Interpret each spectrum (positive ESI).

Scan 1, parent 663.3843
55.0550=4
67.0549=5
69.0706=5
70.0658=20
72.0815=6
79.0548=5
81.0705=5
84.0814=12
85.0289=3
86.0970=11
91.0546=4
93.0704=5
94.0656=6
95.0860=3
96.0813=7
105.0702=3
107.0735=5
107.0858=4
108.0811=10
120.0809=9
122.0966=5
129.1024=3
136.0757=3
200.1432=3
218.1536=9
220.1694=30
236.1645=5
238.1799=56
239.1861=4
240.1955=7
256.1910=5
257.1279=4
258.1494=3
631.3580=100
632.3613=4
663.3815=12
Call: Losses from the precursor: CH4O to 631.3580. Low-mass fragments fit 120.0809 C8H10N+, 108.0811 C7H10N+, 96.0813 C6H10N+, 94.0656 C6H8N+, 86.0970 C5H12N+, 84.0814 C5H10N+, 81.0705 C6H9+, 79.0548 C6H7+, 72.0815 C4H10N+, 70.0658 C4H8N+, 69.0706 C5H9+. Tentative formulas, best first: C35H55N2O10+ (100% of fragment height). Collision energy 27.5.

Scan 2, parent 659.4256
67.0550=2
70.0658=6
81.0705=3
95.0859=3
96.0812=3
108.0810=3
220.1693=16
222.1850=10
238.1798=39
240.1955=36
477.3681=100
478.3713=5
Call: Low-mass fragments fit 70.0658 C4H8N+. Tentative formulas, best first: C37H59N2O8+ (96% of fragment height). Collision energy 27.5.

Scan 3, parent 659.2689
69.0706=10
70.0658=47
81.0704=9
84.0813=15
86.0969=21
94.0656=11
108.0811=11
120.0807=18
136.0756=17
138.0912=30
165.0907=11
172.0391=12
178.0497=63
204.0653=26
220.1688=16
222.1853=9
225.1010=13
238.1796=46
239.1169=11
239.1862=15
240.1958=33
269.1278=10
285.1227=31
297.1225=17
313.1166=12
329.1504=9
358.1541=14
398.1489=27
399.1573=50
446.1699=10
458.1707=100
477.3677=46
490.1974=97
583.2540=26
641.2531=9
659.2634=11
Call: Ion formula probably C27H43N6O11S+. This spectrum alone may not be enough to confirm it. Collision energy 27.5.
Assigned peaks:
583.2540 C25H39N6O8S+ (C2H4O3 lost)
490.1974 C19H32N5O8S+ (C8H11NO3 lost)
240.1958 C14H26NO2+
239.1862 C12H23N4O+
238.1796 C14H24NO2+
222.1853 C14H24NO+
204.0653 C11H10NO3+
178.0497 C9H8NO3+
165.0907 C10H13O2+
138.0912 C8H12NO+
136.0756 C8H10NO+
120.0807 C8H10N+
108.0811 C7H10N+
94.0656 C6H8N+
86.0969 C5H12N+
84.0813 C5H10N+
81.0704 C6H9+
70.0658 C4H8N+
69.0706 C5H9+

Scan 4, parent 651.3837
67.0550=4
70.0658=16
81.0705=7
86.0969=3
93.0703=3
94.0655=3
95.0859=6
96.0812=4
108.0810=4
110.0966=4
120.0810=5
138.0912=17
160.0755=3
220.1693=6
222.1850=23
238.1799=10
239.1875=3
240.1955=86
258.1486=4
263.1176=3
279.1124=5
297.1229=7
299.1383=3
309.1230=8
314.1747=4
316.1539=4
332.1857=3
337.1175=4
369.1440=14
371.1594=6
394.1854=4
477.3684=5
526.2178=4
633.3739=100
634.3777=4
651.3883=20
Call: Losses from the precursor: H2O to 633.3739. Tentative formulas, best first: C34H55N2O10+ (100% of fragment height). If C34H55N2O10+: fragments: 633.3739 C34H53N2O9+, 477.3684 C28H49N2O4+, 316.1539 C18H22NO4+, 309.1230 C18H17N2O3+, 297.1229 C17H17N2O3+, 279.1124 C17H15N2O2+, 240.1955 C14H26NO2+, 238.1799 C14H24NO2+, 222.1850 C14H24NO+, 220.1693 C14H22NO+, 138.0912 C8H12NO+, 120.0810 C8H10N+, 110.0966 C7H12N+, 108.0810 C7H10N+, 95.0859 C7H11+, 81.0705 C6H9+, 70.0658 C4H8N+, 67.0550 C5H7+. Collision energy 27.5.

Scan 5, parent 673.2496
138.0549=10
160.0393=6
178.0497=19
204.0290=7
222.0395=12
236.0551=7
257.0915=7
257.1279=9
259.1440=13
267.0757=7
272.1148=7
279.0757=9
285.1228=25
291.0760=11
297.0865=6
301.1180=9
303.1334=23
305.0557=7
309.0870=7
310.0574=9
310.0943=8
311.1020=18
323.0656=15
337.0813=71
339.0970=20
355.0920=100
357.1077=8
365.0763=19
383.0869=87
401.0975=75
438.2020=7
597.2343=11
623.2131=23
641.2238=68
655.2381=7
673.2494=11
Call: Ion C35H37N4O10+, likely [M+H]+ of C35H36N4O10; structure open. Likely class: Tetrapyrroles and derivatives. Collision energy 27.5.
Assigned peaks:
673.2494 C35H37N4O10+ precursor
655.2381 C35H35N4O9+ (H2O lost)
641.2238 C34H33N4O9+ (CH4O lost)
623.2131 C34H31N4O8+ (CH6O2 lost)
597.2343 C33H33N4O7+ (C2H4O3 lost)
438.2020 C24H28N3O5+
401.0975 C19H17N2O8+
383.0869 C19H15N2O7+
365.0763 C19H13N2O6+
357.1077 C18H17N2O6+
355.0920 C18H15N2O6+
339.0970 C18H15N2O5+
337.0813 C18H13N2O5+
323.0656 C17H11N2O5+
311.1020 C17H15N2O4+
310.0574 C13H12NO8+
309.0870 C17H13N2O4+
305.0557 C17H9N2O4+
303.1334 C16H19N2O4+
301.1180 C16H17N2O4+
297.0865 C16H13N2O4+
291.0760 C17H11N2O3+
285.1228 C16H17N2O3+
279.0757 C16H11N2O3+
267.0757 C15H11N2O3+
259.1440 C15H19N2O2+
257.1279 C15H17N2O2+
257.0915 C14H13N2O3+
236.0551 C11H10NO5+
222.0395 C10H8NO5+
204.0290 C10H6NO4+
178.0497 C9H8NO3+
160.0393 C9H6NO2+
138.0549 C7H8NO2+

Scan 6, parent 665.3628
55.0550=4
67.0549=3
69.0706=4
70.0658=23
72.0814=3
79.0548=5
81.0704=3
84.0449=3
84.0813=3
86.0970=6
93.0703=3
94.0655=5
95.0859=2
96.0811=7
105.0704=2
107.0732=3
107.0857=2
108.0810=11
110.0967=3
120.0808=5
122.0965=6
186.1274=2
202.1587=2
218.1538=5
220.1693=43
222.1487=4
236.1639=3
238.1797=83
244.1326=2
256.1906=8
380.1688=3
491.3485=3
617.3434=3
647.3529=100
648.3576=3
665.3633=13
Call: Losses from the precursor: H2O to 647.3529. Low-mass fragments fit 122.0965 C8H12N+, 120.0808 C8H10N+, 108.0810 C7H10N+, 96.0811 C6H10N+, 94.0655 C6H8N+, 86.0970 C5H12N+, 79.0548 C6H7+, 70.0658 C4H8N+. Tentative formulas, best first: C34H53N2O11+ (100% of fragment height). Collision energy 27.5.

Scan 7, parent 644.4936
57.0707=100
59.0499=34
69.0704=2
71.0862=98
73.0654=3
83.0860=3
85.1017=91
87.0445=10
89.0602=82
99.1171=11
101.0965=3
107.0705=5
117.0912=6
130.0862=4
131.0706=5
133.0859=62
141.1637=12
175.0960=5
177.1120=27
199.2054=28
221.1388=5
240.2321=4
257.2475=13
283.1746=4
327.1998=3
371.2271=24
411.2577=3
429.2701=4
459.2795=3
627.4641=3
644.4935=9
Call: [M+NH4]+ of C32H66O11; a weak lead is CCCCCCCCCCCCOCCOCCOCCOCCOCCOCCOCCOCCOCCOCCO or something close to it. Likely class: Organooxygen compounds. Collision energy 27.5.
Assigned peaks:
644.4935 C32H70NO11+ precursor
429.2701 C19H41O10+
371.2271 C16H35O9+
283.1746 C12H27O7+
257.2475 C16H33O2+
221.1388 C10H21O5+
199.2054 C13H27O+
177.1120 C8H17O4+
175.0960 C8H15O4+
141.1637 C10H21+
133.0859 C6H13O3+
131.0706 C6H11O3+
117.0912 C6H13O2+
107.0705 C4H11O3+
99.1171 C7H15+
89.0602 C4H9O2+
87.0445 C4H7O2+
85.1017 C6H13+
71.0862 C5H11+
59.0499 C3H7O+
57.0707 C4H9+
Structure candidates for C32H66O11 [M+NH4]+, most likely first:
CCCCCCCCCCCCOCCOCCOCCOCCOCCOCCOCCOCCOCCOCCO, p=0.51
none of these, p=0.49

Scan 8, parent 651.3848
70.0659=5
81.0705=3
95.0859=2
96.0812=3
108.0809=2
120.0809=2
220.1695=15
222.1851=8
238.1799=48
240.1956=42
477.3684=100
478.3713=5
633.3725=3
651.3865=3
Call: Tentative formulas, best first: C34H55N2O10+ (93% of fragment height). If C34H55N2O10+: assigned ions: 477.3684 C28H49N2O4+, 240.1956 C14H26NO2+, 238.1799 C14H24NO2+, 222.1851 C14H24NO+, 220.1695 C14H22NO+, 70.0659 C4H8N+. Collision energy 27.5.

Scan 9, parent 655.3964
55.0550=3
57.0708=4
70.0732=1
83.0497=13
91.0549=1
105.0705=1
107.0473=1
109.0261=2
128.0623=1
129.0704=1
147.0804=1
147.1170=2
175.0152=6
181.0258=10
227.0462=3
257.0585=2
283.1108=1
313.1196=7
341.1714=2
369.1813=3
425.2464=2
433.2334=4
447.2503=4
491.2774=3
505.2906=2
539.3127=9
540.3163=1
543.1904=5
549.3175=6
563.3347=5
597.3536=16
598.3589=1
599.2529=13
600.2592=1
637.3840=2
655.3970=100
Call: Low-mass fragments fit 147.1170 C11H15+, 129.0704 C10H9+, 105.0705 C8H9+, 91.0549 C7H7+, 83.0497 C5H7O+, 57.0708 C4H9+, 55.0550 C4H7+. Collision energy 27.5.

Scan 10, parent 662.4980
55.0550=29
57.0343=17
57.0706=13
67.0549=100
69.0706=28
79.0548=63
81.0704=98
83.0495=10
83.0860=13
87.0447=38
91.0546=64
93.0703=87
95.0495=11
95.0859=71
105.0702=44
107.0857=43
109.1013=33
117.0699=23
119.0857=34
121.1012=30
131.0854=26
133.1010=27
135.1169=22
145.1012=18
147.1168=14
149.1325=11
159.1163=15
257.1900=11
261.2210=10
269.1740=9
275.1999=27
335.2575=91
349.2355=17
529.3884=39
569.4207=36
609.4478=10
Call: Ion formula probably C39H68NO7+. Collision energy 27.5.
Assigned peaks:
569.4207 C36H57O5+ (C3H11NO2 lost)
529.3884 C33H53O5+ (C6H15NO2 lost)
335.2575 C21H35O3+
275.1999 C18H27O2+
269.1740 C15H25O4+
261.2210 C18H29O+
257.1900 C18H25O+
159.1163 C12H15+
149.1325 C11H17+
147.1168 C11H15+
145.1012 C11H13+
135.1169 C10H15+
133.1010 C10H13+
131.0854 C10H11+
121.1012 C9H13+
119.0857 C9H11+
117.0699 C9H9+
109.1013 C8H13+
107.0857 C8H11+
105.0702 C8H9+
95.0859 C7H11+
95.0495 C6H7O+
93.0703 C7H9+
91.0546 C7H7+
87.0447 C4H7O2+
83.0860 C6H11+
83.0495 C5H7O+
81.0704 C6H9+
79.0548 C6H7+
69.0706 C5H9+
67.0549 C5H7+
57.0706 C4H9+
57.0343 C3H5O+
55.0550 C4H7+

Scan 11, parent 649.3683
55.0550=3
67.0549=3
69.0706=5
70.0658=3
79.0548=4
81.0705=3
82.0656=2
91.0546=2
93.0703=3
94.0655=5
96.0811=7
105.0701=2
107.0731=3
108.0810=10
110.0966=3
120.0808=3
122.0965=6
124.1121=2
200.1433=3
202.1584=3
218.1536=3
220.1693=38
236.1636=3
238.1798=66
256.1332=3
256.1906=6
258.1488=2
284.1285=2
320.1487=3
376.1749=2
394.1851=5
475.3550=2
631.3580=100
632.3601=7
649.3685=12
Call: Ion formula probably C34H53N2O10+. Collision energy 27.5.
Assigned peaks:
649.3685 C34H53N2O10+ precursor
631.3580 C34H51N2O9+ (H2O lost)
394.1851 C20H28NO7+
256.1906 C14H26NO3+
238.1798 C14H24NO2+
220.1693 C14H22NO+
122.0965 C8H12N+
108.0810 C7H10N+
96.0811 C6H10N+
94.0655 C6H8N+
69.0706 C5H9+

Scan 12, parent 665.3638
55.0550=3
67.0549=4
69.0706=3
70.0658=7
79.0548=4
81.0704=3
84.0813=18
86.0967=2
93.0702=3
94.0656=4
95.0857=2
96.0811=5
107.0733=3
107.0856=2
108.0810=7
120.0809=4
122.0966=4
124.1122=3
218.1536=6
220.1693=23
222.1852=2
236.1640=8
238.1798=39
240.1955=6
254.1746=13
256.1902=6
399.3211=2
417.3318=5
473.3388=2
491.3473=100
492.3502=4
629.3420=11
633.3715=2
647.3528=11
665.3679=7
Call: Losses from the precursor: H2O to 647.3528, 2 H2O to 629.3420. Low-mass fragments fit 108.0810 C7H10N+, 84.0813 C5H10N+, 70.0658 C4H8N+. Tentative formulas, best first: C34H53N2O11+ (100% of fragment height). Collision energy 27.5.

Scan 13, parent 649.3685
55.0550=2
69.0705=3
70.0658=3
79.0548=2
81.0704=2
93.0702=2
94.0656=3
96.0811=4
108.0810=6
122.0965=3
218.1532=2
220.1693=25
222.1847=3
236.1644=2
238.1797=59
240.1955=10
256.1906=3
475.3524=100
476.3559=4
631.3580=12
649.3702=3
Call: Ion formula probably C34H53N2O10+. Collision energy 27.5.
Assigned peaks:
649.3702 C34H53N2O10+ precursor
631.3580 C34H51N2O9+ (H2O lost)
475.3524 C28H47N2O4+ (C6H6O6 lost)
240.1955 C14H26NO2+
238.1797 C14H24NO2+
220.1693 C14H22NO+
108.0810 C7H10N+
96.0811 C6H10N+

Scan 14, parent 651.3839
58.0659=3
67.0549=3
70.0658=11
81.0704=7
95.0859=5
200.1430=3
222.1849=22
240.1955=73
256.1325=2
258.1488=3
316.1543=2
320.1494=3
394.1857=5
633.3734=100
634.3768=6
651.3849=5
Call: Losses from the precursor: H2O to 633.3734. Tentative formulas, best first: C34H55N2O10+ (96% of fragment height). If C34H55N2O10+: main product ions: 633.3734 C34H53N2O9+, 394.1857 C20H28NO7+, 240.1955 C14H26NO2+, 222.1849 C14H24NO+, 95.0859 C7H11+, 81.0704 C6H9+, 70.0658 C4H8N+. Collision energy 27.5.

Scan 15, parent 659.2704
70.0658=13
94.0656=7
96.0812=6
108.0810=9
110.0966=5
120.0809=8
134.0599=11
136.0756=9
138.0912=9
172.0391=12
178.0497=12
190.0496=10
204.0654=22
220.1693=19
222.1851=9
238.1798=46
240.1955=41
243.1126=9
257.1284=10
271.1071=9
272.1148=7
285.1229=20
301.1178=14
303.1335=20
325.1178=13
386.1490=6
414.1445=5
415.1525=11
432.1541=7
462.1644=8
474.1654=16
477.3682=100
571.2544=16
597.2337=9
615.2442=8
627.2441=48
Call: Ion formula probably C27H43N6O11S+. This spectrum alone may not be enough to confirm it. Collision energy 27.5.
Assigned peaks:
627.2441 C26H39N6O10S+ (CH4O lost)
615.2442 C25H39N6O10S+ (C2H4O lost)
597.2337 C25H37N6O9S+ (C2H6O2 lost)
474.1654 C18H28N5O8S+ (C9H15NO3 lost)
272.1148 C13H14N5O2+
240.1955 C14H26NO2+
238.1798 C14H24NO2+
222.1851 C14H24NO+
220.1693 C14H22NO+
204.0654 C11H10NO3+
190.0496 C10H8NO3+
178.0497 C9H8NO3+
138.0912 C8H12NO+
136.0756 C8H10NO+
134.0599 C8H8NO+
120.0809 C8H10N+
110.0966 C7H12N+
108.0810 C7H10N+
96.0812 C6H10N+
94.0656 C6H8N+
70.0658 C4H8N+

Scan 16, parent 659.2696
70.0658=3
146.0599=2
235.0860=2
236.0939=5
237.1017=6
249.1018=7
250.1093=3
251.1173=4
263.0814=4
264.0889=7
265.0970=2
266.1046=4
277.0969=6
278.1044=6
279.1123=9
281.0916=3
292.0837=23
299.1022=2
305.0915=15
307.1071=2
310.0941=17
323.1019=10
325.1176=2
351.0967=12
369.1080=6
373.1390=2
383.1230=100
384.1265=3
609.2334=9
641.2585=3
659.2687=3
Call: Tentative formulas, best first: C35H39N4O9+ (100% of fragment height). Collision energy 27.5.

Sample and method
Study organism: Carica papaya
Acquired on: Q Exactive
Data set: Reference metabolome of Carica papaya, several tissues, redundant spectra removed
